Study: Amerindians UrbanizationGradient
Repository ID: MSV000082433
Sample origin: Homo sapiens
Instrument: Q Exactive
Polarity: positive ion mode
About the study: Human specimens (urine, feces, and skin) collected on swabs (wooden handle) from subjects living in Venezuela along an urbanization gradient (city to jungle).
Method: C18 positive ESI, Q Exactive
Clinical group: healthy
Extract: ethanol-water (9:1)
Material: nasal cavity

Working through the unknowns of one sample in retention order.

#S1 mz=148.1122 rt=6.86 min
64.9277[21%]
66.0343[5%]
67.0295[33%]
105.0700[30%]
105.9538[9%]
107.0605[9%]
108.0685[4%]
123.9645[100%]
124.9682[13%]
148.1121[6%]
The ion is C10H14N+. A better scan would help confirm this. Much of the strong signal is not assigned to this ion.

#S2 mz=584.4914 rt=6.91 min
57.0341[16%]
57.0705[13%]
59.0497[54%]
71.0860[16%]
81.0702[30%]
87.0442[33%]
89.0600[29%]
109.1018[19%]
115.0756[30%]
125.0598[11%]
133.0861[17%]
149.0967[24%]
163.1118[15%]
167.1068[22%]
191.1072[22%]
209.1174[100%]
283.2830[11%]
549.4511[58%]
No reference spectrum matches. No confident formula. Low-mass fragments fit 149.0967 C10H13O+, 133.0861 C6H13O3+, 115.0756 C6H11O2+, 109.1018 C8H13+, 89.0600 C4H9O2+, 87.0442 C4H7O2+, 81.0702 C6H9+, 71.0860 C5H11+, 59.0497 C3H7O+, 57.0705 C4H9+, 57.0341 C3H5O+.

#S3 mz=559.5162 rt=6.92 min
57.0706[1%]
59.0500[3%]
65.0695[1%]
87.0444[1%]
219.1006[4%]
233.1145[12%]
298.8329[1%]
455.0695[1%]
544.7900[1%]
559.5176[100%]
The ion is C34H68N2NaO2+. This ion alone may not settle the call.

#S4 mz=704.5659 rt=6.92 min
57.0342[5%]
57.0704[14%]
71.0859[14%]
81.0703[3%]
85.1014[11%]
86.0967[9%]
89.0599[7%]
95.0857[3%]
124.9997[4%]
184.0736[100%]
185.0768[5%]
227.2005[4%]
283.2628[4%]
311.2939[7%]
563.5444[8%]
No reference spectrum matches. No confident formula. Low-mass fragments fit 89.0599 C4H9O2+, 86.0967 C5H12N+, 85.1014 C6H13+, 71.0859 C5H11+, 57.0704 C4H9+, 57.0342 C3H5O+.

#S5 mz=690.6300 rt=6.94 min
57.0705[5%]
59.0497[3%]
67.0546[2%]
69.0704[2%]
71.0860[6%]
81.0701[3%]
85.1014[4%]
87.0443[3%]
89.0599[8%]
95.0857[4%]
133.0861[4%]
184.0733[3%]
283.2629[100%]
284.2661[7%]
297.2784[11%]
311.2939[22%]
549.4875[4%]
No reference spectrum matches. No confident formula. Low-mass fragments fit 89.0599 C4H9O2+, 71.0860 C5H11+.

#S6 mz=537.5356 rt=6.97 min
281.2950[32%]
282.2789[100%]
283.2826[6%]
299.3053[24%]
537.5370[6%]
[M+H]+ of C34H68N2O2; a weak lead is N-[2-(hexadecanoylamino)ethyl]hexadecanamide, CCCCCCCCCCCCCCCC(=O)NCCNC(=O)CCCCCCCCCCCCCCC or something close to it. Class: Fatty Acyls. Confidence 0.68.
Peak formulas, by exact mass: 537.5370 = C34H69N2O2+ (precursor); 299.3053 = C18H39N2O+; 282.2789 = C18H36NO+; 281.2950 = C18H37N2+
Ranked candidates for C34H68N2O2 [M+H]+: N-[2-(hexadecanoylamino)ethyl]hexadecanamide, CCCCCCCCCCCCCCCC(=O)NCCNC(=O)CCCCCCCCCCCCCCC, p=68%; not listed, p=32%

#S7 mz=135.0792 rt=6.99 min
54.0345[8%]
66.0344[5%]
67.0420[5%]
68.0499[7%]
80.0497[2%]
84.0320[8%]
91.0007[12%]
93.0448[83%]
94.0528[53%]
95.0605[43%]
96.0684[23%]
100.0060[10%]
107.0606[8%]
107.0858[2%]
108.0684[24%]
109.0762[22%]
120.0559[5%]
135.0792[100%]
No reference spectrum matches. No confident formula. Neutral losses: HCN to 108.0684. Low-mass fragments fit 107.0606 C6H7N2+, 95.0605 C5H7N2+, 93.0448 C5H5N2+, 68.0499 C4H6N+, 66.0344 C4H4N+.

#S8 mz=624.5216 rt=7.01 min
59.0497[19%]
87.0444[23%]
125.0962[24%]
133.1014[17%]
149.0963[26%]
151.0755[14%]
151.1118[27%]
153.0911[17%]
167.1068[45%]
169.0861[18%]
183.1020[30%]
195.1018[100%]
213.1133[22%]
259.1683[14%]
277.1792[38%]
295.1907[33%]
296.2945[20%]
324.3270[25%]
Best ion formula, uncertain: C37H70NO6+. Confidence 0.52.
Peak formulas, by exact mass: 324.3270 = C21H42NO+; 296.2945 = C19H38NO+; 295.1907 = C17H27O4+; 277.1792 = C17H25O3+; 259.1683 = C17H23O2+; 213.1133 = C11H17O4+; 195.1018 = C11H15O3+; 183.1020 = C10H15O3+; 169.0861 = C9H13O3+; 167.1068 = C10H15O2+; 153.0911 = C9H13O2+; 151.1118 = C10H15O+; 151.0755 = C9H11O2+; 149.0963 = C10H13O+; 133.1014 = C10H13+; 87.0444 = C4H7O2+; 59.0497 = C3H7O+

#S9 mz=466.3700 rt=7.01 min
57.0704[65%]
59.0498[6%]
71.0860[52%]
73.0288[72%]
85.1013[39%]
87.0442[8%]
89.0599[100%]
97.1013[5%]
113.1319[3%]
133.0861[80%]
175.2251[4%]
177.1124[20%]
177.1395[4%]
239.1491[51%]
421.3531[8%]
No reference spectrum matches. No confident formula. Low-mass fragments fit 133.0861 C6H13O3+, 89.0599 C4H9O2+, 87.0442 C4H7O2+, 85.1013 C6H13+, 73.0288 C3H5O2+, 71.0860 C5H11+, 59.0498 C3H7O+, 57.0704 C4H9+.

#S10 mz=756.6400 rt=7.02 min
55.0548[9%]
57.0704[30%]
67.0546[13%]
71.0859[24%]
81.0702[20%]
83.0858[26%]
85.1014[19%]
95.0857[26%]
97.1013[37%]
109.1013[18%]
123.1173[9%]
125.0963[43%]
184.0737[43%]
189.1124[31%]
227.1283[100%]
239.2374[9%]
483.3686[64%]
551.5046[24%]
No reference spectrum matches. No confident formula. Low-mass fragments fit 123.1173 C9H15+, 109.1013 C8H13+, 97.1013 C7H13+, 95.0857 C7H11+, 85.1014 C6H13+, 83.0858 C6H11+, 81.0702 C6H9+, 71.0859 C5H11+, 67.0546 C5H7+, 57.0704 C4H9+, 55.0548 C4H7+.

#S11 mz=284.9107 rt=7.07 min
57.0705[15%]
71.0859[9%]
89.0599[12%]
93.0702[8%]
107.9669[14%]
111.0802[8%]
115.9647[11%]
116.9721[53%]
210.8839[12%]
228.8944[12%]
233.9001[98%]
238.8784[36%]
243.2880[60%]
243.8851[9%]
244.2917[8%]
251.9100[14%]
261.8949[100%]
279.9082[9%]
Likely inorganic or metal-containing ion. Confidence 0.80.

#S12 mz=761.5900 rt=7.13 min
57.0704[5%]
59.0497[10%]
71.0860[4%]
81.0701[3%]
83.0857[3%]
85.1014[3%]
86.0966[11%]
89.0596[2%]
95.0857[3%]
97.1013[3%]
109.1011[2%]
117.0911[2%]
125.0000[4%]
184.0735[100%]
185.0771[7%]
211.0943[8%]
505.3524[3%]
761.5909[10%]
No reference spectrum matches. No confident formula. Low-mass fragments fit 86.0966 C5H12N+, 59.0497 C3H7O+, 57.0704 C4H9+.

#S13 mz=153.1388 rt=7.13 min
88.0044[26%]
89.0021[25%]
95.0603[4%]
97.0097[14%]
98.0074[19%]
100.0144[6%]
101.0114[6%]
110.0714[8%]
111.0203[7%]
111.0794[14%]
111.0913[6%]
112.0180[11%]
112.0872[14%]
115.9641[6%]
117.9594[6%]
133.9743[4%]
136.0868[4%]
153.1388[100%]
The ion is C9H17N2+. This ion alone may not settle the call. Much of the strong signal is not assigned to this ion.

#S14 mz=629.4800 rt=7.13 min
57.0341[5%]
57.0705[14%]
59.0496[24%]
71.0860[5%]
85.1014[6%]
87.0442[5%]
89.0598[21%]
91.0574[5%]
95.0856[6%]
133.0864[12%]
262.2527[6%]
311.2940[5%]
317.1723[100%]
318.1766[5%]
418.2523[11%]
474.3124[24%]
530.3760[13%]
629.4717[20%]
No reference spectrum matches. No confident formula. Low-mass fragments fit 133.0864 C6H13O3+, 95.0856 C7H11+, 89.0598 C4H9O2+, 87.0442 C4H7O2+, 85.1014 C6H13+, 71.0860 C5H11+, 59.0496 C3H7O+, 57.0705 C4H9+, 57.0341 C3H5O+.

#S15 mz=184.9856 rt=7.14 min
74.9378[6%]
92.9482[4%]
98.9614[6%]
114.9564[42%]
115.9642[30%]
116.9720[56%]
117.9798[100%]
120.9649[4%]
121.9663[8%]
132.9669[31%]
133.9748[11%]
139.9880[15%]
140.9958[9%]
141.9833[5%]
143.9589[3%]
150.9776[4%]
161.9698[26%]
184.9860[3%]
Likely inorganic or metal-containing ion. Confidence 0.80.
